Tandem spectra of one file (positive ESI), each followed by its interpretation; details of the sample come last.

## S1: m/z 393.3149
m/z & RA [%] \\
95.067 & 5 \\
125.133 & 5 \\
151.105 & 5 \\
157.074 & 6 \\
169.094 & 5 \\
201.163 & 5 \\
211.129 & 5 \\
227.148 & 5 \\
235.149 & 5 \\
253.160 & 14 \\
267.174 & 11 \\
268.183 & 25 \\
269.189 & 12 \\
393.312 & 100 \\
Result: Formula candidates: C28H41O+ (49% of fragment height). Assuming C28H41O+: assigned ions: 269.189 C19H25O+, 267.174 C19H23O+, 253.160 C18H21O+, 235.149 C18H19+, 201.163 C15H21+, 125.133 C9H17+. Eluted at 12.3 min.

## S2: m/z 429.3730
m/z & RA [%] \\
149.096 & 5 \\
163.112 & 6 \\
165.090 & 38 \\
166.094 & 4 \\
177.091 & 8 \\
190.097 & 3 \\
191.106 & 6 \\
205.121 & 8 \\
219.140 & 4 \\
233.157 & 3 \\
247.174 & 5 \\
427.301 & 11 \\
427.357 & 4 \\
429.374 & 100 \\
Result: The ion is C29H49O2+. This scan alone may not settle the call. Eluted at 12.5 min.
Peaks:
- 149.096 C10H13O+
- 163.112 C11H15O+
- 165.090 C10H13O2+
- 177.091 C11H13O2+
- 191.106 C12H15O2+
- 205.121 C13H17O2+
- 429.374 C29H49O2+ precursor

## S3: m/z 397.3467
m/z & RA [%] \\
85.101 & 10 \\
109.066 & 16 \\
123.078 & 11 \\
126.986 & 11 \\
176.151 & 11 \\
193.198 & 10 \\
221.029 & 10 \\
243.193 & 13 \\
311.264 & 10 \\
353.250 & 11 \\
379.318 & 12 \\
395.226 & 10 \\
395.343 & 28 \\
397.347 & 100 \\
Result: Ion formula probably C28H45O+. This scan alone may not settle the call. Eluted at 12.5 min.

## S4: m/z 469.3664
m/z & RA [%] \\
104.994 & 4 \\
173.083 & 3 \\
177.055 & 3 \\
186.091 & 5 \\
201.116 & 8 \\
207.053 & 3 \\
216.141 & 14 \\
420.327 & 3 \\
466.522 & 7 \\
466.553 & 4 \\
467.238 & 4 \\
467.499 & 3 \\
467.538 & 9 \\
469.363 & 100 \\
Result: Unassigned. Eluted at 12.6 min.

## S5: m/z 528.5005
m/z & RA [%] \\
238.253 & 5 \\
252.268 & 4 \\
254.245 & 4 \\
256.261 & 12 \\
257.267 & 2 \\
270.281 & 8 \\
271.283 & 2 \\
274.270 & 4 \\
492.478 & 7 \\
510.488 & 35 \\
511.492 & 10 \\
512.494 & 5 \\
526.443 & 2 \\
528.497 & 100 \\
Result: Tentatively the lipid Cer 32:0;O3 (C32H65NO4, [M+H]+). This scan alone may not settle the call. Eluted at 12.2 min.
Peaks:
- 238.253 C16H32N+
- 252.268 C17H34N+
- 492.478 C32H62NO2+ loss of 2 H2O
- 510.488 C32H64NO3+ loss of H2O
- 528.497 C32H66NO4+ precursor

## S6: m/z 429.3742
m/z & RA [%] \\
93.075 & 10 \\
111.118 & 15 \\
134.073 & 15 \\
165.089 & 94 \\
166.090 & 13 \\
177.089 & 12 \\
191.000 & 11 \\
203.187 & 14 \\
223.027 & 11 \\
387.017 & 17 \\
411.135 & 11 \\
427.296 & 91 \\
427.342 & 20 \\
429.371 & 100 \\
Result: Ion formula probably C29H49O2+. This scan alone may not settle the call. Eluted at 12.4 min.

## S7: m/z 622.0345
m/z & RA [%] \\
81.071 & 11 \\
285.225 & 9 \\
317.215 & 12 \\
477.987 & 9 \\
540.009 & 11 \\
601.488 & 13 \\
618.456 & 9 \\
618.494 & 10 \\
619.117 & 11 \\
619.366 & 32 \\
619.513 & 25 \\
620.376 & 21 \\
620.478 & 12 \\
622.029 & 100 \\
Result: Low-mass fragments fit 81.071 C6H9+. Eluted at 12.2 min.

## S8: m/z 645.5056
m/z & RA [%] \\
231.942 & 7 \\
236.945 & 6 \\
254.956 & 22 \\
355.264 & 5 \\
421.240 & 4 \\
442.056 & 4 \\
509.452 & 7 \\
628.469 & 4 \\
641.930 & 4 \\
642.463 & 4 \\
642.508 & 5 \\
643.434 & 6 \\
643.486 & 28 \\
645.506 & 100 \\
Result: No confident match or formula. Eluted at 12.4 min.

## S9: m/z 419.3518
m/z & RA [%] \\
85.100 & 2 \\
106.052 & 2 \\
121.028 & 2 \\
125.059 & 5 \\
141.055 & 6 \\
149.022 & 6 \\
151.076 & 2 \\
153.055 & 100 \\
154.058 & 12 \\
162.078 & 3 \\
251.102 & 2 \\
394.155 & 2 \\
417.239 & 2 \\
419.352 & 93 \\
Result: Low-mass fragments fit 153.055 C8H9O3+, 141.055 C7H9O3+. Eluted at 12.3 min.

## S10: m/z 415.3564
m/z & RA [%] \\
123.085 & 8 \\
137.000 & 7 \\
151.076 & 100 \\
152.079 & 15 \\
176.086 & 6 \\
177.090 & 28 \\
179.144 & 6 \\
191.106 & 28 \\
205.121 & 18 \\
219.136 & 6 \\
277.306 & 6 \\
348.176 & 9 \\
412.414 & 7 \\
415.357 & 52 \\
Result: Ion formula probably C28H47O2+. Likely class: Prenol lipids. Eluted at 12.1 min.
Structure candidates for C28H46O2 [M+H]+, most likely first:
- CC(C)=CCCC(C)CCCC(C)CCCC1(C)CCc2cc(O)c(C)c(C)c2O1: 0.12
- CC(=CCCC(C)CCCC1(C)CCc2cc(O)c(C)c(C)c2O1)CCCC(C)C: 0.11
- CC(=CCCC1(C)CCc2cc(O)c(C)c(C)c2O1)CCCC(C)CCCC(C)C: 0.10
- CC(=CCCC(C)CCCC1(C)CCc2c(C)c(O)cc(C)c2O1)CCCC(C)C: 0.10
- CC(C)=CCCC(C)CCCC(C)CCCC1(C)CCc2c(C)c(O)cc(C)c2O1: 0.09
- something else: 0.48
Peaks:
- 151.076 C9H11O2+
- 177.090 C11H13O2+
- 191.106 C12H15O2+
- 415.357 C28H47O2+ precursor

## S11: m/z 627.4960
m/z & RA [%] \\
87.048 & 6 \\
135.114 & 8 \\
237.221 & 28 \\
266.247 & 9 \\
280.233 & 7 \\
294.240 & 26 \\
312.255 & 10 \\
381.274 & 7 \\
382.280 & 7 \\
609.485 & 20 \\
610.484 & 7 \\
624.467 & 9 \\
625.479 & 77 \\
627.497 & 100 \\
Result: Ion formula probably C40H67O5+. This scan alone may not settle the call. Eluted at 12.4 min.

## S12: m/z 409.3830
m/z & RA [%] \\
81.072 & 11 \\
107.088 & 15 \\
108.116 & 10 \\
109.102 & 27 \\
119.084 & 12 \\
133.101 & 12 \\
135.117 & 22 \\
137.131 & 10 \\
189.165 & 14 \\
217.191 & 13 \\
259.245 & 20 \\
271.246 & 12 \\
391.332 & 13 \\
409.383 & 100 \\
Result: Ion formula probably C30H49+. Eluted at 12.5 min.

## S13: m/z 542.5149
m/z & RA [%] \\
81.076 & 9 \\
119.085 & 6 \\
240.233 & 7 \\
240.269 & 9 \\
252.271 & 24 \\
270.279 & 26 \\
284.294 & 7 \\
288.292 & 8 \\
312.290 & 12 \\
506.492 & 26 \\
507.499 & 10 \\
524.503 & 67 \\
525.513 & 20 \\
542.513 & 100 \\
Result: Ion C33H68NO4+, likely [M+H]+ of C33H67NO4; structure open. Likely class: Sphingolipids. Eluted at 12.5 min.
Peaks:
- 119.085 C9H11+
- 240.233 C15H30NO+
- 240.269 C16H34N+
- 270.279 C17H36NO+
- 284.294 C18H38NO+
- 312.290 C19H38NO2+
- 506.492 C33H64NO2+ loss of 2 H2O
- 524.503 C33H66NO3+ loss of H2O
- 542.513 C33H68NO4+ precursor

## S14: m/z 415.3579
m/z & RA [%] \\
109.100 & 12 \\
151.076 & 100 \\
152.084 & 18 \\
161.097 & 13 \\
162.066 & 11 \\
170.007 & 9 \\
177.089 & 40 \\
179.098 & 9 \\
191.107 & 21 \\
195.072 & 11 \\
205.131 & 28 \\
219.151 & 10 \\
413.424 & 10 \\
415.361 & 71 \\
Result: Low-mass fragments fit 151.076 C9H11O2+. Eluted at 12.1 min.

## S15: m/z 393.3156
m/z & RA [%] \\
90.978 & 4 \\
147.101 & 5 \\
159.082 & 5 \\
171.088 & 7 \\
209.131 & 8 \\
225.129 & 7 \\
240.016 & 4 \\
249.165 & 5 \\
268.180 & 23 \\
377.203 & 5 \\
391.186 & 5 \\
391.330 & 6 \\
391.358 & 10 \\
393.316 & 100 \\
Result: Ion formula probably C28H41O+. This scan alone may not settle the call. Eluted at 12.3 min.

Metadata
Acquired on: maXis
Run details: run type: pooled QC
Study: CalTech murine model autism study
